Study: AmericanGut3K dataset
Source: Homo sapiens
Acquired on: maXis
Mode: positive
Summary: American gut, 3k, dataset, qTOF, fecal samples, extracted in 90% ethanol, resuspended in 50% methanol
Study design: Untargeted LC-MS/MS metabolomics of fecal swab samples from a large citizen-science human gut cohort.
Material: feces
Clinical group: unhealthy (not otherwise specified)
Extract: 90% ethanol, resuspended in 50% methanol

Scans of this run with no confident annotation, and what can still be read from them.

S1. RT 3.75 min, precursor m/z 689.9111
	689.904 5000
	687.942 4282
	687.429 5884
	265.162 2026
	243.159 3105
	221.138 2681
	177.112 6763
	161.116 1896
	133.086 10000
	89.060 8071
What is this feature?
Fragments with one fitting formula: 133.086 C6H13O3+, 89.060 C4H9O2+. Possible markers: 133.086 (polyethylene glycol unit), 89.060 (polyethylene glycol unit).

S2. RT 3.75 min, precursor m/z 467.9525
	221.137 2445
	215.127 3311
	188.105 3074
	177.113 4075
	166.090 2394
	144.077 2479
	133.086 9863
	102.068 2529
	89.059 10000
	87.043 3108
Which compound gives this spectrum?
Fragments with one fitting formula: 89.059 C4H9O2+, 87.043 C4H7O2+. Possible markers: 89.059 (polyethylene glycol unit).

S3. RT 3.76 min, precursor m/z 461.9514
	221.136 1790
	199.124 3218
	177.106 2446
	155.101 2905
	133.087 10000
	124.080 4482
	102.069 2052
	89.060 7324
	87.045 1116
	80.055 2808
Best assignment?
Fragments with one fitting formula: 133.087 C6H13O3+, 89.060 C4H9O2+, 87.045 C4H7O2+. Possible markers: 133.087 (polyethylene glycol unit), 89.060 (polyethylene glycol unit).

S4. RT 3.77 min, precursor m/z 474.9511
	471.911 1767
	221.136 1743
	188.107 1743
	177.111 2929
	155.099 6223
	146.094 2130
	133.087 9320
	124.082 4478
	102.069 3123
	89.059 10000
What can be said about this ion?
Fragments with one fitting formula: 133.087 C6H13O3+, 89.059 C4H9O2+. Possible markers: 133.087 (polyethylene glycol unit), 89.059 (polyethylene glycol unit).

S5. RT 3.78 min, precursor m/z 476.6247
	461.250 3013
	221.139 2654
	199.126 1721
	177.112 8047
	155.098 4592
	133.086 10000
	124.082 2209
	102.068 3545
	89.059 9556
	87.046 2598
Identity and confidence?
Fragments with one fitting formula: 89.059 C4H9O2+. Possible markers: 89.059 (polyethylene glycol unit).

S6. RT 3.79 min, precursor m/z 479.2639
	479.263 4587 "C26H39O8+ precursor"
	462.256 2075
	461.252 4119 "C26H37O7+"
	425.230 2083 "C26H33O5+"
	177.113 4275 "C8H17O4+"
	155.098 2231
	133.086 10000 "C6H13O3+"
	124.079 2379
	102.067 2698
	89.060 7310 "C4H9O2+"
Identity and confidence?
Ion formula probably C26H39O8+. (p = 0.59)

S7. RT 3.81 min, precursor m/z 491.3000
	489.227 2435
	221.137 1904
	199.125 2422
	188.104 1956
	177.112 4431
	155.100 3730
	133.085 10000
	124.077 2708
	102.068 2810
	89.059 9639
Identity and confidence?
Ion formula probably C28H43O7+. A better scan would help confirm this. (p = 0.77)

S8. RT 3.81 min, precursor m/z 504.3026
	502.323 2445
	501.248 2092
	221.139 3679 "C13H19NO2+•"
	188.101 1763
	177.114 2246 "C11H15NO+•"
	166.090 1938
	144.077 4185
	133.086 6431 "C6H13O3+"
	102.067 2357
	89.060 10000 "C4H9O2+"
Identity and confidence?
The ion is C21H46NO12+. A better scan would help confirm this. (p = 0.91)
